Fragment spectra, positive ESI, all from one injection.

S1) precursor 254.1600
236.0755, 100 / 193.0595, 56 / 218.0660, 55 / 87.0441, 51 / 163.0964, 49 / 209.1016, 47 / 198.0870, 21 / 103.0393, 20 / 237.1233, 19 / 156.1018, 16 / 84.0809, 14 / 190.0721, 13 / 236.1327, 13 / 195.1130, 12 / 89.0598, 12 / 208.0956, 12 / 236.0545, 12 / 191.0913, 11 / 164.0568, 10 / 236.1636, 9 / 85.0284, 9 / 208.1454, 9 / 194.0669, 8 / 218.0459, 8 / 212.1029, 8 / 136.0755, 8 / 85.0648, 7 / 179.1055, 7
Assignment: Mass differences fit C2H7N to 209.1016, C3H9NO2 to 163.0964. By mass alone: 163.0964 C7H15O4+, 89.0598 C4H9O2+. Retention 1.8 min.

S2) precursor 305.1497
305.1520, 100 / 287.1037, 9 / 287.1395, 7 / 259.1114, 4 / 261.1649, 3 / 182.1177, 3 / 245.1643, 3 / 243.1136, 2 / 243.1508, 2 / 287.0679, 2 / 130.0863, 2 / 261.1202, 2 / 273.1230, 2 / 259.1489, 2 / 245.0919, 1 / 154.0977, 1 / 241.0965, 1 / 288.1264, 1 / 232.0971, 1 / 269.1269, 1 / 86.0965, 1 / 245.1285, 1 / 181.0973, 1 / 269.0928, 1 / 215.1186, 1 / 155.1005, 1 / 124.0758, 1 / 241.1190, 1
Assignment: Mass differences fit H2O to 287.1395, CH4O to 273.1230, C2H4O2 to 245.1285. By mass alone: 154.0977 C7H12N3O+, 130.0863 C6H12NO2+, 124.0758 C7H10NO+, 86.0965 C5H12N+. Retention 2.7 min.

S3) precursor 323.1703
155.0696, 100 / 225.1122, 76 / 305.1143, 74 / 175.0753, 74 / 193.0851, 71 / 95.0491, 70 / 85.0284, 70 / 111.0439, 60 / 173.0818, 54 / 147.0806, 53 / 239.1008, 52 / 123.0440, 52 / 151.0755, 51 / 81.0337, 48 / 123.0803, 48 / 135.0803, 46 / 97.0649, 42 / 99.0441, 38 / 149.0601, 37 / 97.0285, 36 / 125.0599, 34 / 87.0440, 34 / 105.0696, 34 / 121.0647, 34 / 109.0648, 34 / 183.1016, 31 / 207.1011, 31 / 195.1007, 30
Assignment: By mass alone: 173.0818 C9H9N4+, 123.0803 C8H11O+, 123.0440 C7H7O2+, 121.0647 C8H9O+, 111.0439 C6H7O2+, 109.0648 C7H9O+, 105.0696 C8H9+, 99.0441 C5H7O2+, 97.0649 C6H9O+, 97.0285 C5H5O2+, 95.0491 C6H7O+, 87.0440 C4H7O2+, 85.0284 C4H5O2+, 81.0337 C5H5O+. Retention 1.7 min.

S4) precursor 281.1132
120.0807, 100 [C8H10N+ (C5H7NO5 lost)] / 134.0963, 47 [C9H12N+ (C4H5NO5 lost)] / 281.1151, 27 [C13H17N2O5+ (precursor)] / 263.1033, 5 [C13H15N2O4+ (H2O lost)] / 263.1394, 4 / 235.1085, 3 / 245.0081, 2
Assignment: Likely H-phe-asp-oh, NC(Cc1ccccc1)C(=O)NC(CC(=O)O)C(=O)O or a close isomer (C13H16N2O5, [M+H]+). Class: Carboxylic acids and derivatives. Retention 1.5 min.
Structure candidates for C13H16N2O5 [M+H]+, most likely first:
  71% H-phe-asp-oh, NC(Cc1ccccc1)C(=O)NC(CC(=O)O)C(=O)O
  29% not listed

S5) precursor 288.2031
288.2026, 100 [C12H26N5O3+ (precursor)] / 86.0965, 48 [C5H12N+] / 175.1197, 35 [C6H15N4O2+ (C6H11NO lost)] / 185.1646, 30 [C10H21N2O+ (C2H5N3O2 lost)] / 271.1763, 21 [C12H23N4O3+ (NH3 lost)] / 213.1598, 10 [C11H21N2O2+ (CH5N3O lost)] / 112.0869, 9 [C5H10N3+ (C7H16N2O3 lost)] / 171.1492, 8 [C9H19N2O+ (C3H7N3O2 lost)] / 229.1547, 7 [C11H21N2O3+ (CH5N3 lost)] / 175.1071, 6 [C7H15N2O3+ (C5H11N3 lost)] / 244.1467, 6 / 228.1712, 6 [C11H22N3O2+ (CH4N2O lost)] / 116.0704, 4 [C5H10NO2+ (C7H16N4O lost)] / 244.1073, 4 / 157.1082, 4 [C6H13N4O+ (C6H13NO2 lost)] / 199.1440, 4 [C10H19N2O2+ (C2H7N3O lost)] / 211.0708, 3 / 112.0755, 3 [C6H10NO+ (C6H16N4O2 lost)] / 140.0817, 3 [C6H10N3O+ (C6H16N2O2 lost)] / 127.1227, 3 [C7H15N2+ (C5H11N3O3 lost)] / 271.1092, 3 / 115.0865, 3 [C5H11N2O+ (C7H15N3O2 lost)] / 225.1708, 3 [C11H21N4O+ (CH5NO2 lost)] / 136.0393, 3 [C7H6NO2+ (C5H20N4O lost)] / 85.0286, 2 [C4H5O2+] / 84.0807, 2 [C5H10N+] / 129.1019, 2 [C6H13N2O+ (C6H13N3O2 lost)] / 208.1437, 2 [C11H18N3O+ (CH8N2O2 lost)]
Assignment: Likely isoleucylarginine, CCC(C)C(N)C(=O)NC(CCCN=C(N)N)C(=O)O or a close isomer (C12H25N5O3, [M+H]+). Class: Carboxylic acids and derivatives. Retention 1.6 min.
Structure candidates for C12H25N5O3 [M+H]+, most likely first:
  24% LR dipeptide, CC(C)CC(N)C(=O)NC(CCCN=C(N)N)C(=O)O
  13% isoleucylarginine, CCC(C)C(N)C(=O)NC(CCCN=C(N)N)C(=O)O
  63% not listed

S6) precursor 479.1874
138.0549, 100 [C7H8NO2+] / 126.0549, 31 [C6H8NO2+] / 168.0654, 30 [C8H10NO3+] / 186.0759, 29 [C8H12NO4+] / 204.0867, 27 [C8H14NO5+] / 144.0654, 20 [C6H10NO3+] / 276.1078, 16 [C11H18NO7+] / 84.0445, 9 [C4H6NO+] / 98.0600, 5 [C5H8NO+] / 96.0444, 5 [C5H6NO+] / 461.1134, 3 / 127.0388, 2
Assignment: Likely (NAG)(NAM)-None, CC(=O)NC1C(OC2C(CO)OC(O)C(NC(C)=O)C2OC(C)C(=O)O)OC(CO)C(O)C1O or a close isomer (C19H32N2O13, [M+H-H2O]+). Class: Organooxygen compounds. Retention 2.4 min.
Structure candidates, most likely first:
  48% (NAG)(NAM)-None, CC(=O)NC1C(OC2C(CO)OC(O)C(NC(C)=O)C2OC(C)C(=O)O)OC(CO)C(O)C1O as [M+H-H2O]+
  7% (NAG)(anNAM)-None, CC(=O)NC1C(OC2C3COC(O3)C(NC(C)=O)C2OC(C)C(=O)O)OC(CO)C(O)C1O as [M+H]+
  7% beta-MurNAc-(1->4)-GlcpNAc, CC(=O)NC1C(O)OC(CO)C(OC2OC(CO)C(O)C(OC(C)C(=O)O)C2NC(C)=O)C1O as [M+H-H2O]+
  3% CC(=O)NC1C(OC(=O)C(C)OC2C(O)C(CO)OC(O)C2NC(C)=O)OC(CO)C(O)C1O as [M+H-H2O]+
  35% not listed

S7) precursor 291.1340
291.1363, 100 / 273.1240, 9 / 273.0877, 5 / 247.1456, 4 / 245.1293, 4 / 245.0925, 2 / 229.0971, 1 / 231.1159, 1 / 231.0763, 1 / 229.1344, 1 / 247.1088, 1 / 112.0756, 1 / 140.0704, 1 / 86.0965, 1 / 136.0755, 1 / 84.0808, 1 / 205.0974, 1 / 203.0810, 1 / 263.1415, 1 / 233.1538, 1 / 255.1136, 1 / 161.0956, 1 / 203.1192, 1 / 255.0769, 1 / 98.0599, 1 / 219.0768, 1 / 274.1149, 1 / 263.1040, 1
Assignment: Mass differences fit H2O to 273.1240, CH2O2 to 245.1293, C2H6O to 245.0925. By mass alone: 161.0956 C11H13O+, 140.0704 C7H10NO2+, 136.0755 C8H10NO+, 112.0756 C6H10NO+, 98.0599 C5H8NO+, 86.0965 C5H12N+, 84.0808 C5H10N+. Retention 2.2 min.

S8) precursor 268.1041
268.1042, 100 [C10H14N5O4+ (precursor)] / 236.0777, 42 [C9H10N5O3+ (CH4O lost)] / 180.0879, 38 [C7H10N5O+ (C3H4O3 lost)] / 208.0826, 18 [C8H10N5O2+ (C2H4O2 lost)] / 250.0922, 11 / 171.0139, 8 [C4H3N4O4+ (C6H11N lost)] / 164.0566, 6 [C6H6N5O+ (C4H8O3 lost)] / 138.0913, 5 [C8H12NO+ (C2H2N4O3 lost)] / 190.0717, 5 [C8H8N5O+ (C2H6O3 lost)] / 152.0567, 5 [C5H6N5O+ (C5H8O3 lost)] / 196.0828, 4 [C7H10N5O2+ (C3H4O2 lost)] / 251.1395, 3 / 180.0541, 2 / 124.0758, 2 [C7H10NO+ (C3H4N4O3 lost)] / 84.0809, 2 [C5H10N+ (C5H4N4O4 lost)] / 163.0615, 2 [C7H7N4O+ (C3H7NO3 lost)] / 209.1280, 2 / 181.0592, 2 / 250.1229, 2 / 176.1096, 2 / 222.0771, 1 / 208.1341, 1 / 224.1181, 1 / 204.1033, 1 / 110.0599, 1 / 232.0976, 1 / 212.0778, 1 / 214.0934, 1
Assignment: C10H14N5O4+; most likely C10H13N5O4 as [M+H]+. No structure assigned. Retention 2.0 min.

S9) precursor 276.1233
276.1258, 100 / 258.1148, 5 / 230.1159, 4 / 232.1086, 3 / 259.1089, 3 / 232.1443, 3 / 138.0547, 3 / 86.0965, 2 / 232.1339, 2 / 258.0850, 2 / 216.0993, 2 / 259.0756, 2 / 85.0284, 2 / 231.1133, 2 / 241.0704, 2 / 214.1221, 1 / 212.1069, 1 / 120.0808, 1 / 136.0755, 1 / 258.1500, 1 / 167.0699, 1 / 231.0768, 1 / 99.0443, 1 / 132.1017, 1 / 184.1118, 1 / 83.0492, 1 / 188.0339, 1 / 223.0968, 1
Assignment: Mass differences fit CO2 to 232.1339, CH2O2 + H2O to 212.1069. By mass alone: 138.0547 C7H8NO2+, 136.0755 C8H10NO+, 120.0808 C8H10N+, 99.0443 C5H7O2+, 86.0965 C5H12N+, 85.0284 C4H5O2+, 83.0492 C5H7O+. Often a marker: 136.0755 (tyrosine immonium), 120.0808 (phenylalanine immonium), 86.0965 (leucine or isoleucine immonium); isomers are possible. Retention 2.1 min.

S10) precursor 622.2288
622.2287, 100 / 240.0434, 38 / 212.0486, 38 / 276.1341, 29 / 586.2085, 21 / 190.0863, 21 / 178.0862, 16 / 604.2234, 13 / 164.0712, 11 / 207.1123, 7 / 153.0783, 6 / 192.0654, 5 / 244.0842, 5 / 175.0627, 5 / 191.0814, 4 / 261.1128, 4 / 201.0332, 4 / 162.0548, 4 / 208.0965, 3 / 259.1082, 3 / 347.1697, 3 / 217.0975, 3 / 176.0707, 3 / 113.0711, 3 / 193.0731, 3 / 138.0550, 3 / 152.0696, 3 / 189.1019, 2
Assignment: Mass differences fit 2 H2O to 586.2085. By mass alone: 138.0550 C7H8NO2+, 113.0711 C5H9N2O+. Retention 1.4 min.

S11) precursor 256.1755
89.0597, 100 [C4H9O2+ (piece *CCOCCO)] / 239.1490, 78 [C10H23O6+ (NH3 lost)] / 133.0858, 73 [C6H13O3+ (piece *CCOCCOCCO)] / 210.1486, 61 / 177.1122, 11 [C8H17O4+ (piece *CCOCCOCCOCCO)] / 241.0728, 9 / 151.0966, 6 [C6H15O4+ (piece *OCCOCCOCCO)] / 86.0965, 6 / 195.1229, 5 [C8H19O5+ (piece *OCCOCCOCCOCCO)] / 178.0859, 4 / 152.0710, 4 / 196.1315, 3 / 196.0956, 3 / 239.0825, 3 / 84.0809, 3 / 238.1203, 3 / 210.0770, 3 / 238.0703, 3 / 195.0921, 2 / 210.1141, 2 / 192.0656, 2 / 107.0703, 2 / 212.1181, 2 / 180.1129, 2 / 164.0704, 2 / 196.0607, 2 / 211.1447, 2 / 238.1571, 2
Assignment: [M+NH4]+ of C10H22O6, probably pentaethylene glycol, OCCOCCOCCOCCOCCO. Class: Organooxygen compounds. Retention 2.5 min.
Structure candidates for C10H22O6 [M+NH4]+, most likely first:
  87% pentaethylene glycol, OCCOCCOCCOCCOCCO
  13% not listed

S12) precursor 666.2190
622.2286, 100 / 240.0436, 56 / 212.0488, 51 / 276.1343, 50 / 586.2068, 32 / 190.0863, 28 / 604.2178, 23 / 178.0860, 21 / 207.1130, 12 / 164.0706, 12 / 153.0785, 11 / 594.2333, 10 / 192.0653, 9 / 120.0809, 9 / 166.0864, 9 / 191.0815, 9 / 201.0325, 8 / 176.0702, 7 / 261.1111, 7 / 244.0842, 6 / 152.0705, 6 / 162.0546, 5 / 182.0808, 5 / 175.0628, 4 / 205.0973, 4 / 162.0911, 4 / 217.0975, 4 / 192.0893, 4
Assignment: Mass differences fit CO2 to 622.2286. By mass alone: 166.0864 C9H12NO2+, 152.0705 C8H10NO2+, 120.0809 C8H10N+. Retention 1.5 min.

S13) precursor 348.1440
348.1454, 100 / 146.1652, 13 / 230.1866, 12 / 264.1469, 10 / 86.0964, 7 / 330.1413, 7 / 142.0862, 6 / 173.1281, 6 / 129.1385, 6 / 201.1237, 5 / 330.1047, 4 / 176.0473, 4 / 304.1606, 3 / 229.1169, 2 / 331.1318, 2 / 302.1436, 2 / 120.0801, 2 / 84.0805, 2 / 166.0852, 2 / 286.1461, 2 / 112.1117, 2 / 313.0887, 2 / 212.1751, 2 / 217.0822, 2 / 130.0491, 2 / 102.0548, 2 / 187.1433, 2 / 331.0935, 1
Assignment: By mass alone: 173.1281 C8H17N2O2+, 146.1652 C7H20N3+, 142.0862 C7H12NO2+, 129.1385 C7H17N2+, 112.1117 C7H14N+, 102.0548 C4H8NO2+, 86.0964 C5H12N+, 84.0805 C5H10N+. Often a marker: 86.0964 (leucine or isoleucine immonium), 84.0805 (lysine or pipecolate immonium); isomers are possible. Retention 1.6 min.

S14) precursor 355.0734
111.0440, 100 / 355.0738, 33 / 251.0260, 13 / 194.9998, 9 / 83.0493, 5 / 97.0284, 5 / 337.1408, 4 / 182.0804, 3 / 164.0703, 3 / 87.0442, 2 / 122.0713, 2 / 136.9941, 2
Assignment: By mass alone: 111.0440 C6H7O2+, 83.0493 C5H7O+. Formula candidates: C9H15N4O11+, score 0.48. Retention 2.2 min.

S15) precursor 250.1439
250.1438, 100 [C14H20NO3+ (precursor)] / 232.0939, 6 / 232.1316, 5 / 204.1370, 4 / 204.1000, 3 / 190.0850, 2 / 233.0922, 2 / 150.0914, 2 [C9H12NO+ (C5H8O2 lost)] / 169.1220, 2 [C10H17O2+ (C4H3NO lost)] / 143.0705, 2 [C7H11O3+ (C7H9N lost)] / 197.0806, 2 / 99.0437, 2 [C5H7O2+ (C9H13NO lost)] / 192.1012, 2 [C11H14NO2+ (C3H6O lost)] / 111.0437, 1 [C6H7O2+ (C8H13NO lost)] / 86.0964, 1 [C5H12N+ (C9H8O3 lost)] / 111.0802, 1 [C7H11O+ (C7H9NO2 lost)] / 127.0501, 1 / 232.0599, 1 / 164.1069, 1 [C10H14NO+ (C4H6O2 lost)] / 188.1066, 1 [C12H14NO+ (C2H6O2 lost)] / 176.0703, 1 [C10H10NO2+ (C4H10O lost)] / 190.1230, 1 [C12H16NO+ (C2H4O2 lost)] / 136.0753, 1 [C8H10NO+ (C6H10O2 lost)] / 215.0907, 1 / 205.0968, 1 / 214.0856, 1 / 188.1432, 1 [C13H18N+ (CH2O3 lost)] / 179.1059, 1 [C11H15O2+ (C3H5NO lost)]
Assignment: Tentative composition C14H20NO3+. Retention 2.3 min.

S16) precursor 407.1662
156.1019, 100 [C8H14NO2+] / 371.1453, 47 [C16H23N2O8+ (2 H2O lost)] / 219.1340, 39 [C9H19N2O4+ (C7H8O6 lost)] / 115.0866, 36 [C5H11N2O+] / 143.0338, 26 [C6H7O4+] / 138.0913, 19 [C8H12NO+] / 285.1081, 12 [C12H17N2O6+ (C4H10O4 lost)] / 116.0705, 12 [C5H10NO2+] / 303.1198, 12 / 235.0713, 11 / 225.0871, 10 [C10H13N2O4+ (C6H14O6 lost)] / 267.0978, 8 / 201.1233, 6 [C9H17N2O3+] / 353.1363, 5 / 271.0919, 5 [C11H15N2O6+ (C5H12O4 lost)] / 183.1128, 4 [C9H15N2O2+] / 159.0764, 4 [C6H11N2O3+] / 119.0337, 4 [C4H7O4+] / 243.0975, 4 [C10H15N2O5+ (C6H12O5 lost)] / 114.0549, 4 / 375.1415, 3 / 101.0232, 3 / 329.1353, 3 / 253.0822, 3 / 311.1241, 3 / 112.0756, 3 / 113.0708, 3 / 389.1410, 3
Assignment: C16H27N2O10+; most likely C16H26N2O10 as [M+H]+. No structure assigned. Retention 2.2 min.

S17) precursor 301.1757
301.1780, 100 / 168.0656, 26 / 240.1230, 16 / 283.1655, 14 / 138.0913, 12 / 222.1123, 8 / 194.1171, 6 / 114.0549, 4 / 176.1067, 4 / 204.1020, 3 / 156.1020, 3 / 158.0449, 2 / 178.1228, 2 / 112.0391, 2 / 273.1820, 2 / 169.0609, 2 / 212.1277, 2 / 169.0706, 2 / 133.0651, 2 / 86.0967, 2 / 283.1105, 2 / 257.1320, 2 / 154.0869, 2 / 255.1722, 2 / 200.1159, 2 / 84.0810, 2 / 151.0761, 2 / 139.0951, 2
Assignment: Mass differences fit H2O to 283.1655. By mass alone: 169.0609 C7H9N2O3+, 168.0656 C8H10NO3+, 158.0449 C6H8NO4+, 156.1020 C8H14NO2+, 138.0913 C8H12NO+, 114.0549 C5H8NO2+, 112.0391 C5H6NO2+, 86.0967 C5H12N+, 84.0810 C5H10N+. Retention 1.9 min.

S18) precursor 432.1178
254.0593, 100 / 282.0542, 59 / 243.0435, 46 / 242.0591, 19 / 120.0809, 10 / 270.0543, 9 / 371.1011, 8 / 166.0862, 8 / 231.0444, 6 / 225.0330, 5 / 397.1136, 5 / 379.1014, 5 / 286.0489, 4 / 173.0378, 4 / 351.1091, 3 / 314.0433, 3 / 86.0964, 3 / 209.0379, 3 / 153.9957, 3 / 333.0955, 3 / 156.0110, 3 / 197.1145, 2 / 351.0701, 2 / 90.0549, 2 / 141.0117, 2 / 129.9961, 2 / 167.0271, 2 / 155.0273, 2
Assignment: Likely iron adduct ion: FeC16H28N2O8+. Retention 1.5 min.

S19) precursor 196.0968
178.0860, 100 [C10H12NO2+ (H2O lost)] / 196.0963, 96 [C10H14NO3+ (precursor)] / 89.0597, 49 [C4H9O2+ (C6H5NO lost)] / 90.0630, 46 / 134.0892, 19 / 136.0756, 13 [C8H10NO+ (C2H4O2 lost)] / 150.0912, 11 [C9H12NO+ (CH2O2 lost)] / 96.0444, 11 [C5H6NO+ (C5H8O2 lost)] / 133.0859, 7 / 107.0704, 4 / 108.0741, 4 / 168.1018, 4 / 178.0513, 4 / 150.0548, 3 / 152.0996, 2 / 164.0705, 2
Assignment: C10H14NO3+; most likely C10H13NO3 as [M+H]+. No structure assigned. Retention 1.7 min.

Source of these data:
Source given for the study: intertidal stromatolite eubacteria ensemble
Mass spectrometer: Q Exactive
Sample: setting: stromatolite barrage pool; site: S10; method: C18 reverse phase, positive ESI, Q Exactive; material: pool water (dissolved organic matter)
Data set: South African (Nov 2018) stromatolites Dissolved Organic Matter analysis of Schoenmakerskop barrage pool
